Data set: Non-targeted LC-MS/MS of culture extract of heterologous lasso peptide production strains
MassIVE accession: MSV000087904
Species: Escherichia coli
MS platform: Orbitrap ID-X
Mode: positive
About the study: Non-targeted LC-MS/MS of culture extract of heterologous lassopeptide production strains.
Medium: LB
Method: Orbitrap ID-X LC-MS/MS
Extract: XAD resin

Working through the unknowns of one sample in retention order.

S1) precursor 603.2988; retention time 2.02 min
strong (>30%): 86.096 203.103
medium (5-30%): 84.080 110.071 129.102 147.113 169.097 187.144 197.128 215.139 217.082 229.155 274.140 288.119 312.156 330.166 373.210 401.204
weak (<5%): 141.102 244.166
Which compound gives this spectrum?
Fragments with one fitting formula: 147.113 C6H15N2O2+, 129.102 C6H13N2O+, 110.071 C5H8N3+, 86.096 C5H12N+, 84.080 C5H10N+. Commonly read as 86.096 (leucine or isoleucine immonium), though other structures fit. Candidate ion formulas, none certain: C25H43N6O11+, score 0.18. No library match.

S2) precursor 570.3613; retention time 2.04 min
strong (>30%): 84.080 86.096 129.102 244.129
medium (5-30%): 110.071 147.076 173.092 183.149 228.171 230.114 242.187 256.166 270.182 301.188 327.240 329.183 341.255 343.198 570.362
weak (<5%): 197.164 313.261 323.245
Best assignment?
Best ion formula, uncertain: C26H48N7O7+.
Peak assignments: 84.080 C5H10N+; 86.096 C5H12N+; 110.071 C5H8N3+; 129.102 C6H13N2O+; 147.076 C5H11N2O3+; 173.092 C7H13N2O3+; 183.149 C10H19N2O+; 197.164 C11H21N2O+; 228.171 C11H22N3O2+; 230.114 C9H16N3O4+; 242.187 C12H24N3O2+; 244.129 C10H18N3O4+; 256.166 C12H22N3O3+; 270.182 C13H24N3O3+; 301.188 C13H25N4O4+; 323.245 C17H31N4O2+; 329.183 C14H25N4O5+; 341.255 C17H33N4O3+; 343.198 C15H27N4O5+; 570.362 C26H48N7O7+ (precursor)

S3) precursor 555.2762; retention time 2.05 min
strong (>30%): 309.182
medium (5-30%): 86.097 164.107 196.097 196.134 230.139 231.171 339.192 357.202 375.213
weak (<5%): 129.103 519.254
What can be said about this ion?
Best ion formula, uncertain: C23H43N2O13+.

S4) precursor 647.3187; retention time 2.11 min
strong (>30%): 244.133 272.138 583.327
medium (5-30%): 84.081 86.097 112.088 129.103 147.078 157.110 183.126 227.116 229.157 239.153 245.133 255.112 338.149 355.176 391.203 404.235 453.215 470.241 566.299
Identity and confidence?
Fragments with one fitting formula: 86.097 C5H12N+, 84.081 C5H10N+. Commonly read as 84.081 (lysine or pipecolate immonium), though other structures fit. Formula: undetermined. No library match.

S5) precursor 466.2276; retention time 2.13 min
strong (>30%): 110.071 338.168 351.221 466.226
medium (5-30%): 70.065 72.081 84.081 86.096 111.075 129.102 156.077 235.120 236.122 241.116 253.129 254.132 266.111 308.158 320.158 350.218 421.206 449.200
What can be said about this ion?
C19H33N5NaO7+; most likely C19H33N5O7 as [M+Na]+. No structure assigned. This scan alone may not settle the call.
Peak assignments: 70.065 C4H8N+; 72.081 C4H10N+; 84.081 C5H10N+; 86.096 C5H12N+; 110.071 C5H8N3+; 129.102 C6H13N2O+; 156.077 C6H10N3O2+; 235.120 C11H15N4O2+; 241.116 C9H18N2NaO4+; 253.129 C11H17N4O3+; 266.111 C10H17N3NaO4+; 308.158 C13H23N3NaO4+; 320.158 C14H23N3NaO4+; 421.206 C18H30N4NaO6+ (CH3NO lost); 449.200 C19H30N4NaO7+ (NH3 lost); 466.226 C19H33N5NaO7+ (precursor)

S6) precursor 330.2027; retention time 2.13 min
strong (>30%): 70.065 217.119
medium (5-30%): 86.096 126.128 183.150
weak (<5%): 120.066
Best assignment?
[M+H]+ of C15H27N3O5; a weak lead is Ile-Pro-Thr, CCC(C)C(N)C(=O)N1CCCC1C(=O)NC(C(=O)O)C(C)O or something close to it. Class: Carboxylic acids and derivatives.
Chance of each structure for C15H27N3O5 [M+H]+: Ile-Pro-Thr, CCC(C)C(N)C(=O)N1CCCC1C(=O)NC(C(=O)O)C(C)O, p=61%; Leu-Pro-Thr, CC(C)CC(N)C(=O)N1CCCC1C(=O)NC(C(=O)O)C(C)O, p=12%; not listed, p=27%
Peak assignments: 70.065 C4H8N+; 86.096 C5H12N+; 120.066 C4H10NO3+; 126.128 C8H16N+; 183.150 C10H19N2O+; 217.119 C9H17N2O4+

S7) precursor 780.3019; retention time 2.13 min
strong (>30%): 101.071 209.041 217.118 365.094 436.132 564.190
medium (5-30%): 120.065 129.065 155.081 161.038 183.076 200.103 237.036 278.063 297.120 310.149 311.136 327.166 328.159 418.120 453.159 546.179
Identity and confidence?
Fragments with one fitting formula: 129.065 C5H9N2O2+, 120.065 C4H10NO3+, 101.071 C4H9N2O+. Formula: undetermined. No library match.

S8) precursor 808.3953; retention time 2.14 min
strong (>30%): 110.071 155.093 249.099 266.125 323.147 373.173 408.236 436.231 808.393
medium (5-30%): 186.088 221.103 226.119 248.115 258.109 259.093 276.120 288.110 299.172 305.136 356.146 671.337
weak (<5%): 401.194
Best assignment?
Fragments with one fitting formula: 155.093 C6H11N4O+, 110.071 C5H8N3+. Commonly read as 110.071 (histidine immonium), though other structures fit. Formula: undetermined. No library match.

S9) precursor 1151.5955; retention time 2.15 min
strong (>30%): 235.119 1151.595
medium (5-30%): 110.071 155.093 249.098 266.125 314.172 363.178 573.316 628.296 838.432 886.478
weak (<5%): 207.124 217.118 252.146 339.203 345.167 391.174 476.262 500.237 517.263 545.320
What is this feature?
Fragments with one fitting formula: 155.093 C6H11N4O+, 110.071 C5H8N3+. Commonly read as 110.071 (histidine immonium), though other structures fit. Formula: undetermined. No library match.

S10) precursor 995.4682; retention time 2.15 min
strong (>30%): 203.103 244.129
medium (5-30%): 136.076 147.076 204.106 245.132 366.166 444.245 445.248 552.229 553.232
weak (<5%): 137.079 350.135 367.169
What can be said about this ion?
Fragments with one fitting formula: 147.076 C5H11N2O3+, 136.076 C8H10NO+. Commonly read as 136.076 (tyrosine immonium), though other structures fit. Formula: undetermined. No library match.

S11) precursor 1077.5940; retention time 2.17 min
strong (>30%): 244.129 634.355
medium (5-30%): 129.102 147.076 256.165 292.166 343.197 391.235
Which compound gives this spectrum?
Fragments with one fitting formula: 147.076 C5H11N2O3+, 129.102 C6H13N2O+. Formula: undetermined. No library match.

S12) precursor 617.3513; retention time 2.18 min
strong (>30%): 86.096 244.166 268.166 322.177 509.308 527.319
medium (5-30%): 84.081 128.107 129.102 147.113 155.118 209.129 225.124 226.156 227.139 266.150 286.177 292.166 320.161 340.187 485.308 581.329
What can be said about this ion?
Losses from the precursor: 2 H2O to 581.329, C5H8O4 to 485.308. Candidate ion formulas, none certain: C27H49N6O10+, score 0.57. If right, neutral C27H48N6O10, [M+H]+. If C27H49N6O10+: fragment formulas: 581.329 C27H45N6O8+, 527.319 C24H43N6O7+, 340.187 C16H26N3O5+, 322.177 C16H24N3O4+, 320.161 C16H22N3O4+, 292.166 C15H22N3O3+, 286.177 C13H24N3O4+, 268.166 C13H22N3O3+, 266.150 C13H20N3O3+, 244.166 C11H22N3O3+, 227.139 C11H19N2O3+, 226.156 C11H20N3O2+, 225.124 C11H17N2O3+, 209.129 C11H17N2O2+, 155.118 C8H15N2O+, 147.113 C6H15N2O2+, 129.102 C6H13N2O+, 128.107 C7H14NO+, 86.096 C5H12N+, 84.081 C5H10N+. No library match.

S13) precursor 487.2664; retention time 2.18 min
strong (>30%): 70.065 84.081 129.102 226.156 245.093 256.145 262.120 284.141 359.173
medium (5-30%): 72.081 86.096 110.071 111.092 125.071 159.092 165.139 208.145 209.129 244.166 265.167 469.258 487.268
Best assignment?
C24H35N6O5+; most likely C24H34N6O5 as [M+H]+. No structure assigned. Class: Polypeptides.
Peak assignments: 70.065 C4H8N+; 72.081 C4H10N+; 84.081 C5H10N+; 86.096 C5H12N+; 110.071 C5H8N3+; 111.092 C6H11N2+; 125.071 C6H9N2O+; 129.102 C6H13N2O+; 159.092 C10H11N2+; 165.139 C10H17N2+; 208.145 C11H18N3O+; 209.129 C11H17N2O2+; 226.156 C11H20N3O2+; 244.166 C11H22N3O3+; 245.093 C13H13N2O3+; 256.145 C15H18N3O+; 262.120 C13H16N3O3+; 284.141 C18H20O3+•; 469.258 C24H33N6O4+ (H2O lost); 487.268 C24H35N6O5+ (precursor)

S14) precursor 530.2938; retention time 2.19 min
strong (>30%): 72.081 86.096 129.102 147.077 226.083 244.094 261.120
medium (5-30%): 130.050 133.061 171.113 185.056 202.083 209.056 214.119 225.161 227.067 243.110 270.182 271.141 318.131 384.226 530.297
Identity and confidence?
[M+H]+ of C22H39N7O8; a weak lead is CCC(C)C(N)C(=O)NCC(=O)NC(C(=O)NC(CC(N)=O)C(=O)NC(CCC(N)=O)C(=O)O)C(C)C or something close to it. Class: Polypeptides.
Chance of each structure for C22H39N7O8 [M+H]+: CCC(C)C(N)C(=O)NCC(=O)NC(C(=O)NC(CC(N)=O)C(=O)NC(CCC(N)=O)C(=O)O)C(C)C, p=11%; CC(C)CC(N)C(=O)NCC(=O)NC(C(=O)NC(CC(N)=O)C(=O)NC(CCC(N)=O)C(=O)O)C(C)C (in silico), p=3%; not listed, p=86%
Peak assignments: 72.081 C4H10N+; 86.096 C5H12N+; 129.102 C6H13N2O+; 130.050 C5H8NO3+; 133.061 C4H9N2O3+; 147.077 C5H11N2O3+; 171.113 C8H15N2O2+; 214.119 C9H16N3O3+; 243.110 C9H15N4O4+; 261.120 C9H17N4O5+; 271.141 C13H21NO5+•; 318.131 C14H22O8+•; 530.297 C22H40N7O8+ (precursor)

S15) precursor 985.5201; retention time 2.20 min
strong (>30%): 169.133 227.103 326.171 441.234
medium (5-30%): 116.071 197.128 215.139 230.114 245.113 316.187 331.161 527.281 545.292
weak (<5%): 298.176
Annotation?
Fragments with one fitting formula: 169.133 C9H17N2O+, 116.071 C5H10NO2+. Formula: undetermined. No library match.
